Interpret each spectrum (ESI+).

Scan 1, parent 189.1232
strong (>30%): 86.0966 [C5H12N+] 132.1020 [C6H14NO2+ loss of C2H3NO] 143.1181 [C7H15N2O+ loss of CH2O2] 162.0551
medium (5-30%): 146.0605
weak (<5%): 56.9653 75.0556 [C2H7N2O+] 87.1000 144.0447
Assignment: Ion formula C8H17N2O3+; adduct and structure open. Estimated probability 1.00. Retention 0.6 min.

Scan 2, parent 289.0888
strong (>30%): 187.0578 [C6H12NaO5+] 289.0895 [C10H18NaO8+ (precursor)]
medium (5-30%): 101.0597 [C5H9O2+] 245.0633 [C8H14NaO7+ loss of C2H4O]
weak (<5%): 72.0811 86.0966 173.0788 [C6H14NaO4+] 175.1195 189.1242 215.0897
Assignment: Ion formula probably C10H18NaO8+. This scan alone may not settle the call. Estimated probability 0.76. Retention 0.6 min.

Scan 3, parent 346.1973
strong (>30%): 72.0811 [C4H10N+] 86.0966 [C5H12N+] 185.1650 [C10H21N2O+]
medium (5-30%): 70.0654 [C4H8N+] 84.0811 [C5H10N+] 89.0597 [C4H9O2+] 109.0052 125.0001 129.1021 [C6H13N2O+] 213.1601 [C11H21N2O2+]
Assignment: [M+H]+ of C15H27N3O6; a weak lead is Leu-Asp-Val, CC(C)CC(N)C(=O)NC(CC(=O)O)C(=O)NC(C(=O)O)C(C)C or something close to it. Likely class: Polypeptides. Estimated probability 0.51. Retention 0.6 min.

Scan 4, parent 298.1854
strong (>30%): 103.0391 [C4H7O3+] 235.1179 [C10H19O6+ loss of C2H9NO]
medium (5-30%): 87.0442 [C4H7O2+] 89.0598 [C4H9O2+] 121.0862 [C5H13O3+] 131.0703 [C6H11O3+] 133.0859 147.0657 [C6H11O4+] 279.1343 298.1854 [C12H28NO7+ (precursor)]
Assignment: Ion C12H28NO7+, likely [M+NH4]+ of C12H24O7; structure open. Estimated probability 0.88. Retention 0.7 min.

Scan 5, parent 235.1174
strong (>30%): 87.0442 [C4H7O2+] 89.0598 [C4H9O2+] 103.0390 [C4H7O3+]
medium (5-30%): 59.0497 [C3H7O+] 103.0751 [C5H11O2+] 121.0860 [C5H13O3+] 131.0703 [C6H11O3+] 133.0860 210.9943
weak (<5%): 86.0602
Assignment: Ion C10H19O6+, likely [M+H]+ of C10H18O6; structure open. Estimated probability 0.71. Retention 0.7 min.
Chance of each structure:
- O=C1COCCOCCOCCOCCO1 as [M+H]+ (in silico) 0.12
- O=C(CO)OCCOCCOCCOCCO as [M+H-H2O]+ 0.05
- something else 0.83

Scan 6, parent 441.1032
strong (>30%): 261.1315 [C10H22NaO6+] 343.1364 [C14H24NaO8+ loss of H2O4S]
medium (5-30%): 114.1027 315.1430 361.1484 [C14H26NaO9+ loss of SO3]
weak (<5%): 194.0646
Assignment: Ion C14H26NaO12S+, likely [M+Na]+ of C14H26O12S; structure open. This ion alone may not settle the call. Estimated probability 0.72. Retention 0.7 min.

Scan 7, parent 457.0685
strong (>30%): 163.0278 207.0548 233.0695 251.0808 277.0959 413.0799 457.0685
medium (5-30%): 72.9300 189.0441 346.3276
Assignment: Mass differences fit CO2 to 413.0799. Retention 0.7 min.

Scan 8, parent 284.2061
strong (>30%): 89.0598 [C4H9O2+] 133.0860 239.1490 [C10H23O6+ loss of C2H7N]
medium (5-30%): 151.0971 [C6H15O4+] 177.1124
weak (<5%): 87.0443 103.0393 [C4H7O3+] 195.1225 [C8H19O5+ loss of C4H11NO] 240.1517 249.0974
Assignment: [M+NH4]+ of C12H26O6; best candidate, uncertain: 3,6,9,12,15-Pentaoxaheptadecan-1-ol, CCOCCOCCOCCOCCOCCO. Estimated probability 0.55. Retention 0.7 min.
Chance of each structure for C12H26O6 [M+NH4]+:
- 3,6,9,12,15-Pentaoxaheptadecan-1-ol, CCOCCOCCOCCOCCOCCO 0.55
- something else 0.45

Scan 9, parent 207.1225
strong (>30%): 87.0442 [C4H7O2+] 89.0598 [C4H9O2+] 162.0551
medium (5-30%): 59.0496 [C3H7O+] 103.0755 [C5H11O2+] 121.0857 [C5H13O3+ loss of C4H6O2] 122.0966 131.0705 [C6H11O3+ loss of C3H8O2] 133.0859 162.0924
Assignment: Ion formula C9H19O5+; adduct and structure open. Estimated probability 0.95. Retention 0.7 min.

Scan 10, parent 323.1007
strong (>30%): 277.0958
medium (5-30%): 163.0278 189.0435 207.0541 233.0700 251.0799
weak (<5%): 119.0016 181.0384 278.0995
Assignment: Reads as metal adduct ion. Estimated probability 0.51. Retention 0.8 min.

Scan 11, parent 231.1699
strong (>30%): 72.0811 [C4H10N+] 86.0965 [C5H12N+]
medium (5-30%): 132.1019 [C6H14NO2+ loss of C5H9NO] 231.1708 [C11H23N2O3+ (precursor)]
weak (<5%): 55.0548 87.1001 118.0864 184.1332 185.1647 [C10H21N2O+ loss of CH2O2]
Assignment: [M+H]+ of C11H22N2O3; a weak lead is ValylIsoleucine, CCC(C)C(NC(=O)C(N)C(C)C)C(=O)O or something close to it. Estimated probability 0.55. Retention 0.8 min.

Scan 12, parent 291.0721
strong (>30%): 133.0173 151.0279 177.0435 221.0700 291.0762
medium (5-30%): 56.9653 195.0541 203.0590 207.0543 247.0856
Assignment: Probably not a sample metabolite as such: calcium adduct ion, CaC8H20O7Na+. Estimated probability 0.58. Retention 0.9 min.

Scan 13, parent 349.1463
strong (>30%): 349.1475 [C13H26NaO9+ (precursor)]
medium (5-30%): 275.1110 [C10H20NaO7+ loss of C3H6O2]
weak (<5%): 189.0878 223.0607 232.1862 332.1895
Assignment: Ion formula probably C13H26NaO9+. Estimated probability 0.52. Retention 1.0 min.

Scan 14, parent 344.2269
strong (>30%): 87.0442 [C4H7O2+] 175.0970 [C8H15O4+]
medium (5-30%): 86.0965 131.0709 [C6H11O3+] 136.0760
weak (<5%): 67.0818 70.0653 133.0854
Assignment: Likely heptaethylene glycol, OCCOCCOCCOCCOCCOCCOCCO (C14H30O8, [M+NH4]+). Estimated probability 0.77. Retention 1.0 min.
Chance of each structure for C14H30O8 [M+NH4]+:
- heptaethylene glycol, OCCOCCOCCOCCOCCOCCOCCO 0.77
- something else 0.23

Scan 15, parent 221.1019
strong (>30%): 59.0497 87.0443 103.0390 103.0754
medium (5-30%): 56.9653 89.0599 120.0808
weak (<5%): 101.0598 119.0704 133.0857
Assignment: Mass differences fit C5H8O4 to 89.0599, C6H10O5 to 59.0497. Formula candidates: C9H17O6+ 0.87. Top candidate: [M+H]+ of C9H16O6. Under C9H17O6+: peaks explained: 103.0754 C5H11O2+, 103.0390 C4H7O3+, 89.0599 C4H9O2+, 87.0443 C4H7O2+, 59.0497 C3H7O+. Retention 1.0 min.

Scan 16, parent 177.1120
strong (>30%): 89.0598 [C4H9O2+ loss of C4H8O2]
medium (5-30%): 56.9651 119.0492 120.0811 128.9505 149.0121 154.9426 172.9523 177.1124
weak (<5%): 103.0394 [C4H7O3+ loss of C4H10O]
Assignment: Ion formula C8H17O4+; adduct and structure open. This scan alone may not settle the call. Estimated probability 0.97. Retention 1.0 min.

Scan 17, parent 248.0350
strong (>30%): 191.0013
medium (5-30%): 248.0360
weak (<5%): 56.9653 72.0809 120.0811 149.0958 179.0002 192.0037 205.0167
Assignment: Formula candidates: C9H12Cl2N3O+ 0.49; C10H11NNaO3S+ 0.10. Retention 1.0 min.

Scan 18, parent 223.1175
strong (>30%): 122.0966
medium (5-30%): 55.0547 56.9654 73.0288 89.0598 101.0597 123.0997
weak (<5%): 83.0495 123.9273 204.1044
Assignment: Ion formula probably C9H19O6+. Retention 1.1 min.

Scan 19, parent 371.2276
strong (>30%): 89.0597 [C4H9O2+] 133.0860
medium (5-30%): 70.0655 87.0442 [C4H7O2+] 187.1077
weak (<5%): 86.0968 132.8659 151.0343 239.0870 311.7489
Assignment: Ion formula probably C16H35O9+. This scan alone may not settle the call. Estimated probability 0.89. Retention 1.1 min.

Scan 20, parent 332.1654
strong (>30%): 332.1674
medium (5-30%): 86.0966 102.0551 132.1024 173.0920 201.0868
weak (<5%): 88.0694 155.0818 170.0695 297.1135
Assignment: Small ions: 173.0920 C7H13N2O3+, 155.0818 C7H11N2O2+, 132.1024 C6H14NO2+, 102.0551 C4H8NO2+, 86.0966 C5H12N+. Retention 1.1 min.

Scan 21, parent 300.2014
strong (>30%): 87.0442 [C4H7O2+]
medium (5-30%): 70.0653 86.0965 106.1407 130.1048 131.0708 [C6H11O3+] 174.9001 182.9145 219.1230 [C10H19O5+ loss of C2H11NO2]
Assignment: [M+NH4]+ of C12H26O7; a weak lead is Hexaethylene glycol, OCCOCCOCCOCCOCCOCCO or something close to it. Estimated probability 0.59. Retention 1.1 min.
Chance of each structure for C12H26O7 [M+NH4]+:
- Hexaethylene glycol, OCCOCCOCCOCCOCCOCCO 0.37
- something else 0.63

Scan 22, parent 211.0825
strong (>30%): 211.0826 [C8H11N4O3+ (precursor)]
medium (5-30%): 126.0663 [C5H8N3O+ loss of C3H3NO2] 154.0612 [C6H8N3O2+ loss of C2H3NO]
weak (<5%): 83.0604 [C4H7N2+] 84.9595 141.1022 188.9248 193.9301 196.0592 [C7H8N4O3+•] 205.9280
Assignment: Likely 1,3,7-trimethyluric acid, Cn1c(=O)c2c(nc(O)n2C)n(C)c1=O (C8H10N4O3, [M+H]+). Likely class: Imidazopyrimidines. Estimated probability 0.82. Retention 1.1 min.
Chance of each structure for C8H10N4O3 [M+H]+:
- 1,3,7-trimethyluric acid, Cn1c(=O)c2c(nc(O)n2C)n(C)c1=O 0.82
- 1,7,9-trimethyl-3H-purine-2,6,8-trione, Cn1c(=O)[nH]c2c(c1=O)n(C)c(=O)n2C 0.04
- something else 0.14

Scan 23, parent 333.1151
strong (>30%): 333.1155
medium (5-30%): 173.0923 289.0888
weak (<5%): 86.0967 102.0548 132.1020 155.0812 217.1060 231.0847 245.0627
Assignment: Small ions: 173.0923 C7H13N2O3+, 132.1020 C6H14NO2+, 102.0548 C4H8NO2+, 86.0967 C5H12N+. Retention 1.1 min.

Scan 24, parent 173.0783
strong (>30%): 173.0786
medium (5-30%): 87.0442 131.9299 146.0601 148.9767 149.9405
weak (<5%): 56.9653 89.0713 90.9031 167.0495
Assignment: Ion formula probably C6H14NaO4+. This ion alone may not settle the call. Retention 1.1 min.

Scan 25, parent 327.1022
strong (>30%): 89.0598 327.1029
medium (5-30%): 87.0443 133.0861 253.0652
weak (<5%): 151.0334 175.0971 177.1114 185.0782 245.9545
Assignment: Small ions: 89.0598 C4H9O2+, 87.0443 C4H7O2+. Retention 1.1 min.

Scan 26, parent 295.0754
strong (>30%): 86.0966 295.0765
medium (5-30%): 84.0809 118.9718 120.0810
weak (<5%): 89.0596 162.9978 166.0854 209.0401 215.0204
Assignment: Small ions: 120.0810 C8H10N+, 89.0596 C4H9O2+, 86.0966 C5H12N+, 84.0809 C5H10N+. Retention 1.2 min.

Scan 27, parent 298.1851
strong (>30%): 87.0442 [C4H7O2+]
medium (5-30%): 56.9929 79.0896 84.9598 103.0385 [C4H7O3+] 111.8826 129.0551 [C6H9O3+] 175.0970 179.2173 245.8592
Assignment: Ion formula probably C12H28NO7+. This scan alone may not settle the call. Estimated probability 0.74. Retention 1.2 min.
Chance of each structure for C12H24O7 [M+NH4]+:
- CCOC(=O)COCCOCCOCCOCCO 0.30
- something else 0.70

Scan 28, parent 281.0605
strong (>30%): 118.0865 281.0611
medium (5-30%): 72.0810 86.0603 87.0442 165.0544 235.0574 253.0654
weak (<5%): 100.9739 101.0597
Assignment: Mass differences fit CO to 253.0654. Small ions: 101.0597 C5H9O2+, 87.0442 C4H7O2+, 86.0603 C4H8NO+, 72.0810 C4H10N+. Retention 1.2 min.

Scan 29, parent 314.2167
strong (>30%): 87.0442 [C4H7O2+] 219.1230 [C10H19O5+ loss of C3H13NO2]
medium (5-30%): 89.0597 [C4H9O2+] 131.0703 [C6H11O3+] 237.1334 [C10H21O6+ loss of C3H11NO]
weak (<5%): 133.0860 151.0967 [C6H15O4+] 163.0963
Assignment: Ion formula probably C13H32NO7+. This spectrum alone may not be enough to confirm it. Estimated probability 0.66. Retention 1.2 min.
Chance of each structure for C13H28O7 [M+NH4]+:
- hexaethylene glycol monomethyl ether, COCCOCCOCCOCCOCCOCCO 0.21
- OCCCOCCOCCOCCOCCOCCO 0.04
- something else 0.75

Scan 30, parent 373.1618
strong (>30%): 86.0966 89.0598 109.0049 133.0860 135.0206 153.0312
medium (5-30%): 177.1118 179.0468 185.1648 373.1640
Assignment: Small ions: 89.0598 C4H9O2+, 86.0966 C5H12N+. Retention 1.2 min.

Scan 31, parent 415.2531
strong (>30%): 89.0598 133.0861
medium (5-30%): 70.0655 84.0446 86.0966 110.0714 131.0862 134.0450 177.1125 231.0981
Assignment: Small ions: 131.0862 C10H11+, 110.0714 C5H8N3+, 89.0598 C4H9O2+, 86.0966 C5H12N+, 84.0446 C4H6NO+, 70.0655 C4H8N+. Retention 1.2 min.

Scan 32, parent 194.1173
strong (>30%): 135.0441 [C8H7O2+ loss of C3H9N] 194.1177 [C11H16NO2+ (precursor)]
medium (5-30%): 58.0656 [C3H8N+] 89.0597 170.9144 188.9247
weak (<5%): 107.0491 113.9636 149.0603
Assignment: Ion C11H16NO2+, likely [M]+ of C11H16NO2; structure open. Estimated probability 0.84. Retention 1.3 min.
Chance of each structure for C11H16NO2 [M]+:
- (4-carboxyphenyl)methyl-trimethylazanium, C[N+](C)(C)Cc1ccc(C(=O)O)cc1 0.51
- (3-carboxyphenyl)methyl-trimethylazanium, C[N+](C)(C)Cc1cccc(C(=O)O)c1 0.03
- something else 0.46

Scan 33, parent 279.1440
strong (>30%): 86.0603 103.0391 [C4H7O3+]
medium (5-30%): 82.0154 84.0810 87.0442 [C4H7O2+] 89.0598 [C4H9O2+] 149.0231 [C8H5O3+] 199.2207
Assignment: Ion formula probably C12H23O7+. Estimated probability 0.50. Retention 1.3 min.
Chance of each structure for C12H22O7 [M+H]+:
- 1,4,7,10,13,16-hexaoxacyclooctadecan-2-one, O=C1COCCOCCOCCOCCOCCO1 0.43
- something else 0.57

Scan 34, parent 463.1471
strong (>30%): 89.0599 [C4H9O2+] 133.0857 143.0342 [C6H7O4+] 145.0496 [C6H9O4+] 225.0071 [C6H9O7S+]
medium (5-30%): 120.1591 206.9951 [C6H7O6S+] 278.2274 353.1683 377.9421
Assignment: [M+H]+ of C16H30O13S; a weak lead is O=C(O)CC(C(=O)OCCOCCOCCOCCOCCOCCO)S(=O)(=O)O or something close to it. Estimated probability 0.52. Retention 1.5 min.
Chance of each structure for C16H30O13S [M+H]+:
- O=C(O)CC(C(=O)OCCOCCOCCOCCOCCOCCO)S(=O)(=O)O 0.32
- O=C(CC(C(=O)O)S(=O)(=O)O)OCCOCCOCCOCCOCCOCCO (in silico) 0.03
- something else 0.65

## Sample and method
Sample origin: Homo sapiens
Instrument: Q Exactive
Study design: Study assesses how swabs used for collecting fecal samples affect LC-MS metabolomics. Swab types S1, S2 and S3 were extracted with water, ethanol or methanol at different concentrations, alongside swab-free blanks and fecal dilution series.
Sample metadata: material: feces; extract: 50% ethanol; method: C18 RP-UHPLC Q Exactive positive; swab type: S1
Project: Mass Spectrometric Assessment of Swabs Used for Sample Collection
Tags: Swab, metabolomics, GNPS, feces
Accession: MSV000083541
